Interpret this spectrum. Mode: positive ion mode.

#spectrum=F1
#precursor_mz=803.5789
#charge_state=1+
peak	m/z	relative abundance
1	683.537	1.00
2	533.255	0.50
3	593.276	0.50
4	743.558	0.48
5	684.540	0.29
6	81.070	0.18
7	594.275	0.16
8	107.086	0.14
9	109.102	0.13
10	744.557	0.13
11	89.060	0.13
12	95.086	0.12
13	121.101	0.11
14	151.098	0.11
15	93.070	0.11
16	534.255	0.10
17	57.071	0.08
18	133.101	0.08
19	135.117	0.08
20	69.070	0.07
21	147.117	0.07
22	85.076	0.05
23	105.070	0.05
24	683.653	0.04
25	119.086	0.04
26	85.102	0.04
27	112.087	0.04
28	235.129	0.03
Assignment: Small ions: 109.102 C8H13+, 107.086 C8H11+, 95.086 C7H11+, 93.070 C7H9+, 89.060 C4H9O2+, 81.070 C6H9+, 69.070 C5H9+, 57.071 C4H9+. Elutes at 8.9 min.

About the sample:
Organism or sample type: Euphorbiaceae
Acquired on: Q-Exactive Plus
Preparation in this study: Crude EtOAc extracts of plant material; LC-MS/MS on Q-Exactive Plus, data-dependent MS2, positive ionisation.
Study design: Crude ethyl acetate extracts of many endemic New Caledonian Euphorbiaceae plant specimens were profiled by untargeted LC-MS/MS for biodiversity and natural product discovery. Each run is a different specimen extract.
Material: plant crude extract
Extract: ethyl acetate
Method: Q-Exactive Plus, ddMS2, positive mode
Setting: New Caledonia
Data set: New Caledonian Euphorbiaceae part2
Accession: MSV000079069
